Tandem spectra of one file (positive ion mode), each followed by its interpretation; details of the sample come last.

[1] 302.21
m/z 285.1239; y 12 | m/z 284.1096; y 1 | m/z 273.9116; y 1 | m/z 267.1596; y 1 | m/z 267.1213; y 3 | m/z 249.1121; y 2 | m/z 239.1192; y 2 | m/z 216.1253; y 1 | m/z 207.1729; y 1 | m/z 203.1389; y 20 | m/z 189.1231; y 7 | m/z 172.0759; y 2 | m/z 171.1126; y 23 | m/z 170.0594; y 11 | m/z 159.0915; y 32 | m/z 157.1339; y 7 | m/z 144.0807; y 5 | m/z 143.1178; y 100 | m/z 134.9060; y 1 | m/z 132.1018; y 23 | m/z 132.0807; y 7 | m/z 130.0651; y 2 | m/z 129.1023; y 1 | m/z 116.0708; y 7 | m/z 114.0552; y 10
Small ions: 132.1018 C6H14NO2+, 132.0807 C9H10N+, 116.0708 C5H10NO2+, 114.0552 C5H8NO2+. Formula: undetermined. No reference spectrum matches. Retention time: 1.6 min.

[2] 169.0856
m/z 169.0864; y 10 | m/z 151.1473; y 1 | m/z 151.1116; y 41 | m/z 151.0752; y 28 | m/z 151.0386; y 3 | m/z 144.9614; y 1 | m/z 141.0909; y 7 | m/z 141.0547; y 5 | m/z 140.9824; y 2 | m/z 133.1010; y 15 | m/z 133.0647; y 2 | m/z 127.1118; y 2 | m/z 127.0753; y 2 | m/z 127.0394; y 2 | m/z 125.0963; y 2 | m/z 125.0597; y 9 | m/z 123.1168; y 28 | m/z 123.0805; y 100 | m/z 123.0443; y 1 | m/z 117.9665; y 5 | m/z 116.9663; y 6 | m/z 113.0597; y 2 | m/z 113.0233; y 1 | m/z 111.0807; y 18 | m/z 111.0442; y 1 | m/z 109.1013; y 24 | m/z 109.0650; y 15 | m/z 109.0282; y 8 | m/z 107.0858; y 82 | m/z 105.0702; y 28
Small ions: 141.0909 C8H13O2+, 125.0597 C7H9O2+, 123.0805 C8H11O+, 111.0807 C7H11O+, 109.1013 C8H13+, 109.0650 C7H9O+, 109.0282 C6H5O2+, 107.0858 C8H11+, 105.0702 C8H9+. Formula: undetermined. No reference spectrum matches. Retention time: 1.6 min.

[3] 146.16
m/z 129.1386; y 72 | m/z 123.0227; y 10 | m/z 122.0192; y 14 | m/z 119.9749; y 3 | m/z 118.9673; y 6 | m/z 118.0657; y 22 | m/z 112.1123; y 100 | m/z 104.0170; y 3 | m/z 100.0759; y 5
Formula: undetermined. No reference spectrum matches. Retention time: 1.7 min.

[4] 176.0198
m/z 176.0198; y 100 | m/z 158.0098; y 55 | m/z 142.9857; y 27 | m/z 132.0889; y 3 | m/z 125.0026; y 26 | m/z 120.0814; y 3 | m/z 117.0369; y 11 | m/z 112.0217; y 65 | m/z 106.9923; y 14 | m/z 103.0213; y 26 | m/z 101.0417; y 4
Formula: undetermined. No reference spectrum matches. Retention time: 1.7 min.

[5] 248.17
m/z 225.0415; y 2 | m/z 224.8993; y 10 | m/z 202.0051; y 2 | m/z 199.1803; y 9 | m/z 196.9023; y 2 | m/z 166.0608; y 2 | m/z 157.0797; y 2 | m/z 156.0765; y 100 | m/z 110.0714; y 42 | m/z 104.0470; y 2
Formula: undetermined. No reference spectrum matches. Retention time: 1.7 min.

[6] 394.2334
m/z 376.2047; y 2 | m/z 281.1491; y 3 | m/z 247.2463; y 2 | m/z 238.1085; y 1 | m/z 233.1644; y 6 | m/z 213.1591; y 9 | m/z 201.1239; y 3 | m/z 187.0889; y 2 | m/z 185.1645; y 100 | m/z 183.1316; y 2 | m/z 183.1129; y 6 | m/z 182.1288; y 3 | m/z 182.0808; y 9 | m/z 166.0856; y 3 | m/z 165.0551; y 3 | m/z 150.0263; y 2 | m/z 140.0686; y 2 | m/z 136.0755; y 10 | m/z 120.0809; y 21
Small ions: 136.0755 C8H10NO+, 120.0809 C8H10N+. Formula: undetermined. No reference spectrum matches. Retention time: 1.7 min.

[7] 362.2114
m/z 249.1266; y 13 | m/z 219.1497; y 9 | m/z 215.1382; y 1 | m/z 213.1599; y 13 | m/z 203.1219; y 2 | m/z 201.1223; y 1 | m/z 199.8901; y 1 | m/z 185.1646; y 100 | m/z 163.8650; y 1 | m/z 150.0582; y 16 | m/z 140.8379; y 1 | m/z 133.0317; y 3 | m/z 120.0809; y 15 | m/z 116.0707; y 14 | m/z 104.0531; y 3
Small ions: 120.0809 C8H10N+, 116.0707 C5H10NO2+. Formula: undetermined. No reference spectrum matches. Retention time: 1.8 min.

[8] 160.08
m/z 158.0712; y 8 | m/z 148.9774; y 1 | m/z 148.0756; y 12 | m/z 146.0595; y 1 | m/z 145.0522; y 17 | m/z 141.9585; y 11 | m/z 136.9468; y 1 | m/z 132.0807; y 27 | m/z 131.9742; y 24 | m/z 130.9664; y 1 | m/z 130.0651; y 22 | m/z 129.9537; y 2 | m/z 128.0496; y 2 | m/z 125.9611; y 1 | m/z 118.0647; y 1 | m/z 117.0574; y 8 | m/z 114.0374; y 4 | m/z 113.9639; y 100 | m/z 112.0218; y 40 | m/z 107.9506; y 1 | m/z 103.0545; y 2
Formula: undetermined. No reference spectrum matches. Retention time: 1.8 min.

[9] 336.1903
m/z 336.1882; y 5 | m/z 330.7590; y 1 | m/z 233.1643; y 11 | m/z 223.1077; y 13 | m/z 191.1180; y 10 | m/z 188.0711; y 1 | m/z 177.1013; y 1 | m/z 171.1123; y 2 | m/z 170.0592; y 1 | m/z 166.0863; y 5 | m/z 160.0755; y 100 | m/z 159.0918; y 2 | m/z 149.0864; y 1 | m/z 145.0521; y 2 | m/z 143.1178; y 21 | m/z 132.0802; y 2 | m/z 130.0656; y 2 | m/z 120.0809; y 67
Small ions: 143.1178 C7H15N2O+, 120.0809 C8H10N+. Formula: undetermined. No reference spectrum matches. Retention time: 1.8 min.

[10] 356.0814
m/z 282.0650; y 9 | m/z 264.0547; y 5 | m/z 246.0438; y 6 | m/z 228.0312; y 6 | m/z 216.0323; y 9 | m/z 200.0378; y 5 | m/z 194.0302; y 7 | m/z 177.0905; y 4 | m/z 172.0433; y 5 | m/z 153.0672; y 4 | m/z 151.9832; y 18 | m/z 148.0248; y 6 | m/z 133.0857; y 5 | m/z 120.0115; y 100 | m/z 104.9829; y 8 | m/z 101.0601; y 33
Small ions: 133.0857 C6H13O3+, 101.0601 C5H9O2+. Formula: undetermined. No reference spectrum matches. Retention time: 1.8 min.

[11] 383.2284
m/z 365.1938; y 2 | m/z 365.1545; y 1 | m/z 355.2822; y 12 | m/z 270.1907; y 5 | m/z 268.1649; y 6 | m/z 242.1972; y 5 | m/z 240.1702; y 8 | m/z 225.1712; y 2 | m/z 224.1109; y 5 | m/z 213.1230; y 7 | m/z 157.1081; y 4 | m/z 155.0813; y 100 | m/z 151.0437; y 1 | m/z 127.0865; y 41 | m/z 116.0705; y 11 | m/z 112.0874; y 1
Small ions: 155.0813 C7H11N2O2+, 127.0865 C6H11N2O+, 116.0705 C5H10NO2+. Formula: undetermined. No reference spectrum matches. Retention time: 1.9 min.

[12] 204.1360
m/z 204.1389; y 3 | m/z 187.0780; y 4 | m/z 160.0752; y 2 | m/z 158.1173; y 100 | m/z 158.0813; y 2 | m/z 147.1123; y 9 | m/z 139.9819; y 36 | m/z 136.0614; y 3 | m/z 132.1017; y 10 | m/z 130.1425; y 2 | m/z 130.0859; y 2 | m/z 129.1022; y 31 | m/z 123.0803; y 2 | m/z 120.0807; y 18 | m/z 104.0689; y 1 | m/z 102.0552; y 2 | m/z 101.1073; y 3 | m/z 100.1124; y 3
Small ions: 158.1173 C8H16NO2+, 132.1017 C6H14NO2+, 129.1022 C6H13N2O+. Formula: undetermined. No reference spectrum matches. Retention time: 1.9 min.

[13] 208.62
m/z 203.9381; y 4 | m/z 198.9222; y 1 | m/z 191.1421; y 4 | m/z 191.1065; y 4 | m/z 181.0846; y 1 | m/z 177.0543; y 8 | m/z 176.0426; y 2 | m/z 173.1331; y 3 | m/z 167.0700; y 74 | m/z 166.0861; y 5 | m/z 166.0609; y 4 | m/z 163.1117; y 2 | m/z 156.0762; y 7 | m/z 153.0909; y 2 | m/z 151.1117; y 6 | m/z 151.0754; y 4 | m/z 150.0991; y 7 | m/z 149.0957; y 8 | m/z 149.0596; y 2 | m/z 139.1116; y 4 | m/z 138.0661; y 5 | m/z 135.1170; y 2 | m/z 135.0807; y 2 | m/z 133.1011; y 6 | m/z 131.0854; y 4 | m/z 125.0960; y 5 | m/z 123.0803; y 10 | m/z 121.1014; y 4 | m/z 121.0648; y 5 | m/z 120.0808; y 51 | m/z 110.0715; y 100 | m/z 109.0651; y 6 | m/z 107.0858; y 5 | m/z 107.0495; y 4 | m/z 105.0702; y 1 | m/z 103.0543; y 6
Formula: undetermined. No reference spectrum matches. Retention time: 1.9 min.

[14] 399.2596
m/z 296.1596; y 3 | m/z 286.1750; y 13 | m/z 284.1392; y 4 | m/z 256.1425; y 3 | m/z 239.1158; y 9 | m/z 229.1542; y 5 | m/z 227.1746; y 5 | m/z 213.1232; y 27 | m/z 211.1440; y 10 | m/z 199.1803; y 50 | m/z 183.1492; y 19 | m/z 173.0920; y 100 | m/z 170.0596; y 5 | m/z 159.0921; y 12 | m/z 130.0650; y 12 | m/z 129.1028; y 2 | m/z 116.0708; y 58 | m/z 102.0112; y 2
Small ions: 173.0920 C7H13N2O3+, 159.0921 C10H11N2+, 130.0650 C9H8N+, 116.0708 C5H10NO2+. Formula: undetermined. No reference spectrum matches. Retention time: 1.9 min.

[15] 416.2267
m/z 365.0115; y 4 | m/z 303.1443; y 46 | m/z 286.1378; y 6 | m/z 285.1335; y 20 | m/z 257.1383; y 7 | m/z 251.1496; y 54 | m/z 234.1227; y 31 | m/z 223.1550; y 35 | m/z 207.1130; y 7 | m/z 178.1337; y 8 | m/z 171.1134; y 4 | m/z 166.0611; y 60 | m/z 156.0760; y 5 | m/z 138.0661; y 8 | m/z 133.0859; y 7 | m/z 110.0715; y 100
Small ions: 156.0760 C6H10N3O2+, 138.0661 C6H8N3O+, 133.0859 C6H13O3+. Formula: undetermined. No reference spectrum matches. Retention time: 2.0 min.

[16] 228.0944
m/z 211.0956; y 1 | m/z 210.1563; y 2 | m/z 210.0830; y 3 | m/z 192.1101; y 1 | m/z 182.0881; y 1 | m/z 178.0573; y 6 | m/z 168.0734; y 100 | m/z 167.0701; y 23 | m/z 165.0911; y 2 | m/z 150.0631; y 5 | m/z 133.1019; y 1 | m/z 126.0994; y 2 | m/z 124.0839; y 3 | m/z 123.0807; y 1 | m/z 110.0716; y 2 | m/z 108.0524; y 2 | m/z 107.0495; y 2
The ion is C11H15O5+. The selected precursor is its M+1 isotope peak. Retention time: 2.0 min.

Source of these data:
The study covers: Homo sapiens, Felis catus
Mass spectrometer: qExactive
Study design: Swab samples from skin, mouth, stool, fermented foods and household surfaces were collected from people who ferment foods at home, to study the chemical ecology of home food fermentation. Samples were analysed by untargeted LC-MS/MS within 48 hours of collection.
Method: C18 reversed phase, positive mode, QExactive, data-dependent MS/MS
Extract: 70% methanol swab extract
Dataset: Fermentation Festival Samples GNPS
Tags: Fermentation
